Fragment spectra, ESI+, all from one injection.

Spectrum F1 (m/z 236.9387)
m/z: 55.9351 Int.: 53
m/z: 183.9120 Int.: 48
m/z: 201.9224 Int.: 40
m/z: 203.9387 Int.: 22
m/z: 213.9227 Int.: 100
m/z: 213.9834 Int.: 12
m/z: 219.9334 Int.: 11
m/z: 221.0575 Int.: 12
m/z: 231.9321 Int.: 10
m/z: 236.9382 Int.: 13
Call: Likely inorganic or metal-containing ion. Confidence 0.80. RT = 183 s

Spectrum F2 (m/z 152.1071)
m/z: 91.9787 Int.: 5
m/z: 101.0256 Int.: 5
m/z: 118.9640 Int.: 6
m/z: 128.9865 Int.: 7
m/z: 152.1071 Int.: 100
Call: Ion formula C9H14NO+; adduct and structure open. A better scan would help confirm this. RT = 166 s

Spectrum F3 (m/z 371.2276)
m/z: 56.9371 Int.: 4
m/z: 89.0601 Int.: 100 "C4H9O2+"
m/z: 91.0579 Int.: 10
m/z: 133.0859 Int.: 28 "C6H13O3+"
m/z: 177.1113 Int.: 5
m/z: 194.1402 Int.: 4
m/z: 277.2823 Int.: 4
m/z: 303.3240 Int.: 5
Call: Likely Octaethylene glycol, OCCOCCOCCOCCOCCOCCOCCOCCO (C16H34O9, [M+H]+). Confidence 0.89. RT = 170 s.
Structure candidates for C16H34O9 [M+H]+, most likely first: 0.89 Octaethylene glycol, OCCOCCOCCOCCOCCOCCOCCOCCO; 0.11 none of these

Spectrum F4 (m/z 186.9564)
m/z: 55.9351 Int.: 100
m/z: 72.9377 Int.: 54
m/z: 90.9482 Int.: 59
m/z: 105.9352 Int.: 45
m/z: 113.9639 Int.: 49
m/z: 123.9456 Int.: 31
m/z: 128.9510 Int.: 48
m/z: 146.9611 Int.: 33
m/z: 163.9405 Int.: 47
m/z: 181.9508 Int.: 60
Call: Likely inorganic or metal-containing ion. Confidence 0.80. RT = 184 s

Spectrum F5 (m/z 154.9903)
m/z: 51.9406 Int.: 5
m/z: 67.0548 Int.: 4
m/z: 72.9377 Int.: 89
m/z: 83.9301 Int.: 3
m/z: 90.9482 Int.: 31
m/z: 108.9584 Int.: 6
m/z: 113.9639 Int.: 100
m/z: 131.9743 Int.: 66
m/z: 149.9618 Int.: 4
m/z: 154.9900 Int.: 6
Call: Likely inorganic or metal-containing ion. Confidence 0.80. RT = 201 s

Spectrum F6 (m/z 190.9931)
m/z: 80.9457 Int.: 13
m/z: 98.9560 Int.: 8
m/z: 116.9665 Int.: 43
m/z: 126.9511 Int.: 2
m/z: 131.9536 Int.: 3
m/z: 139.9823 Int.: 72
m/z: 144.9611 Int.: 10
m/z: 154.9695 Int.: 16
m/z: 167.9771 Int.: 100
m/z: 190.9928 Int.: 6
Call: Likely inorganic or metal-containing ion. Confidence 0.80. RT = 195 s

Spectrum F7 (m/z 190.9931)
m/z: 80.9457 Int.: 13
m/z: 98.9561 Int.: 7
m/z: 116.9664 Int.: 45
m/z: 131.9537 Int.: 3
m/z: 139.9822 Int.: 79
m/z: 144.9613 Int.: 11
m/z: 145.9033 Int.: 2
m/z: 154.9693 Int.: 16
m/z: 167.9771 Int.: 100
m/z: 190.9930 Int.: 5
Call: Likely inorganic or metal-containing ion. Confidence 0.80. RT = 174 s

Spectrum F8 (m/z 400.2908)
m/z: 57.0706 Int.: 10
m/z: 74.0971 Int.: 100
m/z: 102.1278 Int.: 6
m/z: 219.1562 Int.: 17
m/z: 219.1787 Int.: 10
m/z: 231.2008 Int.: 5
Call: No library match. Formula: undetermined. By mass alone: 102.1278 C6H16N+, 74.0971 C4H12N+. RT = 150 s

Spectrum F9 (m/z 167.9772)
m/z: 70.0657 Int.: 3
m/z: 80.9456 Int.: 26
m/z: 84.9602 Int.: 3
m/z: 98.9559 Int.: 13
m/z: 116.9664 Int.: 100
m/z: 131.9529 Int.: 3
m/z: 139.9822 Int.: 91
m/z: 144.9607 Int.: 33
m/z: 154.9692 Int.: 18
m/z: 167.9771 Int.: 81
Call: Likely inorganic or metal-containing ion. Confidence 0.80. RT = 199 s

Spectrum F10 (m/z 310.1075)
m/z: 210.0549 Int.: 5 "C13H8NO2+"
m/z: 210.0911 Int.: 2
m/z: 217.1940 Int.: 3
m/z: 217.2189 Int.: 10
m/z: 238.0863 Int.: 76 "C15H12NO2+ (loss of C3H4O2)"
m/z: 238.1143 Int.: 2
m/z: 251.2541 Int.: 2
m/z: 282.0759 Int.: 33 "C16H12NO4+ (loss of C2H4)"
m/z: 303.3196 Int.: 3
m/z: 310.1070 Int.: 100 "C18H16NO4+ (precursor)"
Call: Best ion formula, uncertain: C18H16NO4+. Confidence 0.58. RT = 159 s

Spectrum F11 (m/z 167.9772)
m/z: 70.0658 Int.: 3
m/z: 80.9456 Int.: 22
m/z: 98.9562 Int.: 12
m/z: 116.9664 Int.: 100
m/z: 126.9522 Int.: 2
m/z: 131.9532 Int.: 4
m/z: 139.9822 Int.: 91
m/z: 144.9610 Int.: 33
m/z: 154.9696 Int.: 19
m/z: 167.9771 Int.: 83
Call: Likely inorganic or metal-containing ion. Confidence 0.80. RT = 156 s

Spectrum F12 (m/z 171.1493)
m/z: 55.0548 Int.: 10 "C4H7+"
m/z: 72.0450 Int.: 79 "C3H6NO+ (loss of C6H13N)"
m/z: 83.0861 Int.: 25 "C6H11+ (loss of C3H8N2O)"
m/z: 89.0714 Int.: 100 "C3H9N2O+ (loss of C6H10)"
m/z: 89.9403 Int.: 17
m/z: 100.1127 Int.: 9 "C6H14N+ (loss of C3H5NO)"
m/z: 107.9507 Int.: 12
m/z: 130.9666 Int.: 20
m/z: 148.9770 Int.: 55
m/z: 171.1492 Int.: 90 "C9H19N2O+ (precursor)"
Call: Likely formula C9H18N2O ([M+H]+, ion C9H19N2O+). Confidence 0.88. RT = 196 s.
Structure candidates for C9H18N2O [M+H]+, most likely first: 0.38 3-Cyclohexyl-1,1-dimethylurea, CN(C)C(=O)NC1CCCCC1; 0.62 none of these

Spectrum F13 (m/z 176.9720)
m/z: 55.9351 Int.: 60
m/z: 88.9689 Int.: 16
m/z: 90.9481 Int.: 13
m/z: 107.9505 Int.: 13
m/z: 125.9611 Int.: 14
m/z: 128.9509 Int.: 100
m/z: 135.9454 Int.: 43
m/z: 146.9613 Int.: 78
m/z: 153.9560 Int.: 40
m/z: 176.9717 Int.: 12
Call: Likely inorganic or metal-containing ion. Confidence 0.80. RT = 182 s

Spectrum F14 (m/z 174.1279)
m/z: 51.9112 Int.: 3
m/z: 102.0273 Int.: 2
m/z: 118.0655 Int.: 7 "C8H8N+ (loss of C4H8)"
m/z: 132.0810 Int.: 24 "C9H10N+ (loss of C3H6)"
m/z: 145.0886 Int.: 8 "C10H11N+•"
m/z: 159.1049 Int.: 8 "C11H13N+•"
m/z: 174.1279 Int.: 100 "C12H16N+ (precursor)"
Call: Tentatively 2,2,4-Trimethyl-1,2-dihydroquinoline, CC1=CC(C)(C)Nc2ccccc21 (C12H15N, [M+H]+). Confidence 0.57. RT = 183 s.
Structure candidates for C12H15N [M+H]+, most likely first: 0.57 2,2,4-Trimethyl-1,2-dihydroquinoline, CC1=CC(C)(C)Nc2ccccc21; 0.43 none of these

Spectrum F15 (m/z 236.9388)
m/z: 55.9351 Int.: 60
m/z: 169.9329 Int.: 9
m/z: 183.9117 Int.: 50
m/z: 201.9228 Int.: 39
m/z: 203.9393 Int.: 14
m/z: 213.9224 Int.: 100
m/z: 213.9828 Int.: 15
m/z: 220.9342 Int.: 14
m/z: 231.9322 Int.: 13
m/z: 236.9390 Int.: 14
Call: Likely inorganic or metal-containing ion. Confidence 0.80. RT = 162 s

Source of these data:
Instrument: Q Exactive HF
Preparation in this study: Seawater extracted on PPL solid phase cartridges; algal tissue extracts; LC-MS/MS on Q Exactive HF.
Sample: run type: pooled QC
Dataset: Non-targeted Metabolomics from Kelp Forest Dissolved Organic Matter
